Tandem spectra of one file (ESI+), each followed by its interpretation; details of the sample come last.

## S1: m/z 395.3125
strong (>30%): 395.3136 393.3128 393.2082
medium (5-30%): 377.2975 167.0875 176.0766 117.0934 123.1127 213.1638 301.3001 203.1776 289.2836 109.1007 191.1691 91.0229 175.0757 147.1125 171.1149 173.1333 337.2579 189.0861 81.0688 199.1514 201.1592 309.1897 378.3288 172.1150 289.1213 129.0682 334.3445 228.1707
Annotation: Best ion formula, uncertain: C24H43O4+. A better scan would help confirm this. Retention time: 8.2 min.

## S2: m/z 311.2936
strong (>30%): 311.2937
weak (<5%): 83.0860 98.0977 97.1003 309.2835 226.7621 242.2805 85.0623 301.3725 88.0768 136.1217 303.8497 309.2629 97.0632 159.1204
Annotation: C20H39O2+; most likely C20H38O2 as [M+H]+. No structure assigned. Retention time: 8.0 min.

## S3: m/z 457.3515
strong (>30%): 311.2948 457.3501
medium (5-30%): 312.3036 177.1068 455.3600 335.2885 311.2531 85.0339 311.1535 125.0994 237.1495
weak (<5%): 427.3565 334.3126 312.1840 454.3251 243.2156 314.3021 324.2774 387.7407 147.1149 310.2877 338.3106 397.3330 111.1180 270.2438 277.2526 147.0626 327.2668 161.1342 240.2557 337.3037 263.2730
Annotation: Best ion formula, uncertain: C26H49O6+. A better scan would help confirm this. Retention time: 8.1 min.

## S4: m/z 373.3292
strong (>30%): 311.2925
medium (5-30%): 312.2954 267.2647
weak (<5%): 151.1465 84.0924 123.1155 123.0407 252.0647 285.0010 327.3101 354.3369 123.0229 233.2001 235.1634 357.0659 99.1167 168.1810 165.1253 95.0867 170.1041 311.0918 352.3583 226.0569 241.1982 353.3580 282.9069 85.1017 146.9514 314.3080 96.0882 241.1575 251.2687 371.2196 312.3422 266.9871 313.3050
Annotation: [M+H]+ of C22H44O4; probably 2-(2-hydroxyethoxy)ethyl octadecanoate, CCCCCCCCCCCCCCCCCC(=O)OCCOCCO or a near isomer. Likely class: Fatty Acyls. A better scan would help confirm this. Estimated probability 0.72. Retention time: 8.3 min.
Possible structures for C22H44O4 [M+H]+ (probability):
- 72% 2-(2-hydroxyethoxy)ethyl octadecanoate, CCCCCCCCCCCCCCCCCC(=O)OCCOCCO
- 3% 2-(2-hydroxyethoxy)ethyl 16-methylheptadecanoate, CC(C)CCCCCCCCCCCCCCC(=O)OCCOCCO
- 25% other
Assigned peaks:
- 311.2925: C20H39O2+ loss of C2H6O2

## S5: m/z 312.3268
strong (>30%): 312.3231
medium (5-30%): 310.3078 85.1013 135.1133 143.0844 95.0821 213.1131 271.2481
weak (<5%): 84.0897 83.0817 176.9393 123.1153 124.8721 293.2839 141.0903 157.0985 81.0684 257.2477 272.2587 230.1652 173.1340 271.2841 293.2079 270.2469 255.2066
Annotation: Ion formula C20H42NO+; adduct and structure open. A better scan would help confirm this. Retention time: 8.3 min.

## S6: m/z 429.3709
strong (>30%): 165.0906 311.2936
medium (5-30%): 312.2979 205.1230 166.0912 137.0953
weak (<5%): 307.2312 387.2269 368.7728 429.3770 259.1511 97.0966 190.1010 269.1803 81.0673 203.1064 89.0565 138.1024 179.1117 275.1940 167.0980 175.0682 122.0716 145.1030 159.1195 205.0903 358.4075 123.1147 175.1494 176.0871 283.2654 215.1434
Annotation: Best ion formula, uncertain: C29H49O2+. A better scan would help confirm this. Estimated probability 0.81. Retention time: 8.1 min.
Assigned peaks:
- 137.0953: C9H13O+
- 165.0906: C10H13O2+
- 311.2936: C20H39O2+ loss of C9H10

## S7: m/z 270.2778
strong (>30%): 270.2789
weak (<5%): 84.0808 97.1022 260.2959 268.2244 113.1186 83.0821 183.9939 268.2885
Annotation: Ion formula C17H36NO+; adduct and structure open. A better scan would help confirm this. Retention time: 8.1 min.

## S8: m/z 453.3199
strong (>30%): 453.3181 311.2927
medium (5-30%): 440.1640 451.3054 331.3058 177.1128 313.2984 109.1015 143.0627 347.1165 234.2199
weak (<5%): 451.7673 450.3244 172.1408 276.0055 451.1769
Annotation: Best ion formula, uncertain: C24H46NaO6+. Another ion of the same compound would help confirm this. Retention time: 8.1 min.

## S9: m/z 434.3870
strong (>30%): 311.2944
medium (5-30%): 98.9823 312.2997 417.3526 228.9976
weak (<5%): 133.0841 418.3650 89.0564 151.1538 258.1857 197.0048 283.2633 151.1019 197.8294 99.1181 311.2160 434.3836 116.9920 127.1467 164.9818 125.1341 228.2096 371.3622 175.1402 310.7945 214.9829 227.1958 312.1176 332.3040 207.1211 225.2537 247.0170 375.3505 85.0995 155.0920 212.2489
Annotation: Best ion formula, uncertain: C24H52NO5+. A better scan would help confirm this. Much of the strong signal is not assigned to this ion. Retention time: 8.2 min.

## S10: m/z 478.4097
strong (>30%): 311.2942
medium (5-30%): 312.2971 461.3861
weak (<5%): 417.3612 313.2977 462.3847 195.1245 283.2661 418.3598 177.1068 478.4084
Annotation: Ion formula C26H56NO6+; adduct and structure open. Much of the strong signal is not assigned to this ion. Retention time: 8.2 min.

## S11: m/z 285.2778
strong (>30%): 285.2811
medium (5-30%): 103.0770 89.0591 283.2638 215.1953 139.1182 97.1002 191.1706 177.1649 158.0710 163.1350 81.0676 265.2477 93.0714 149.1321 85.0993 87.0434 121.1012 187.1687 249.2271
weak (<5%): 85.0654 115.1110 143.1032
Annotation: By mass alone: 97.1002 C7H13+, 89.0591 C4H9O2+, 87.0434 C4H7O2+. Possible markers: 89.0591 (polyethylene glycol unit). Retention time: 8.2 min.

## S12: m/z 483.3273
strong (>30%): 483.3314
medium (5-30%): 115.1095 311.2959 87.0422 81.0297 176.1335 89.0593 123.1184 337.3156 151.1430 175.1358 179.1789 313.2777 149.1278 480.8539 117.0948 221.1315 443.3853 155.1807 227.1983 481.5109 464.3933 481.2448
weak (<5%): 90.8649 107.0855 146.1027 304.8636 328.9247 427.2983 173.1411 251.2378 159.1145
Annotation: By mass alone: 107.0855 C8H11+, 89.0593 C4H9O2+. Possible markers: 89.0593 (polyethylene glycol unit). Retention time: 8.0 min.

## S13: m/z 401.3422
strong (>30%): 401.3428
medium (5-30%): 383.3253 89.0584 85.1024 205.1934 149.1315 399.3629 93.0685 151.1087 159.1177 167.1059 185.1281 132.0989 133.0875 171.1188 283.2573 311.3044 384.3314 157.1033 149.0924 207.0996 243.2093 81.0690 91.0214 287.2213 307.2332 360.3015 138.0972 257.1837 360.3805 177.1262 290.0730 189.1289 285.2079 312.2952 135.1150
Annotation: By mass alone: 149.1315 C11H17+, 93.0685 C7H9+, 89.0584 C4H9O2+, 81.0690 C6H9+. Possible markers: 89.0584 (polyethylene glycol unit). Retention time: 8.1 min.

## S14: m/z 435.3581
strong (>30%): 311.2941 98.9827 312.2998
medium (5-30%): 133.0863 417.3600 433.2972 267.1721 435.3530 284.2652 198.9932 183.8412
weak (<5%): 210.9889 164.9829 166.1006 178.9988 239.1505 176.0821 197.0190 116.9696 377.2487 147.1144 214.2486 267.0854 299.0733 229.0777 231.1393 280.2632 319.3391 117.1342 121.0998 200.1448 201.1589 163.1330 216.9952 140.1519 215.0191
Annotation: Ion formula C24H52O4P+; adduct and structure open. Retention time: 8.3 min.

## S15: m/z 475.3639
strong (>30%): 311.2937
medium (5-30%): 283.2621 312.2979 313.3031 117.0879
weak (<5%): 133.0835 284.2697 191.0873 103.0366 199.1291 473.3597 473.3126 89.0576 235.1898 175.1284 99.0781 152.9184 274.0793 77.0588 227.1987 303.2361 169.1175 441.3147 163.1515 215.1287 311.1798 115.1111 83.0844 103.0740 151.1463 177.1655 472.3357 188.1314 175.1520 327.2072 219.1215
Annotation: Best ion formula, uncertain: C26H51O7+. A better scan would help confirm this. Estimated probability 0.89. Retention time: 8.0 min.
Assigned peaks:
- 283.2621: C18H35O2+ loss of C8H16O5
- 311.2937: C20H39O2+ loss of C6H12O5

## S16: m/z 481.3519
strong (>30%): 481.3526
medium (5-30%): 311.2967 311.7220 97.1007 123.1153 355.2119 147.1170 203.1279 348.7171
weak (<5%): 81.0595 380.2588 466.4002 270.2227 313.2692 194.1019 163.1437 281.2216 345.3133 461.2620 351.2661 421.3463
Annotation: By mass alone: 123.1153 C9H15+, 97.1007 C7H13+. Retention time: 8.3 min.

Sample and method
Source: Homo sapiens
MS platform: maXis
Preparation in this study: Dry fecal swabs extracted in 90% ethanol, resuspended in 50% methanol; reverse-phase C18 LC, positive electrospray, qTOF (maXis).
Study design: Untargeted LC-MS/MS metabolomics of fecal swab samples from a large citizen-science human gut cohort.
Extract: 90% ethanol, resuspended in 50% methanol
Clinical group: healthy
Material: feces
Title: AmericanGut3K dataset
Tags: Fecal
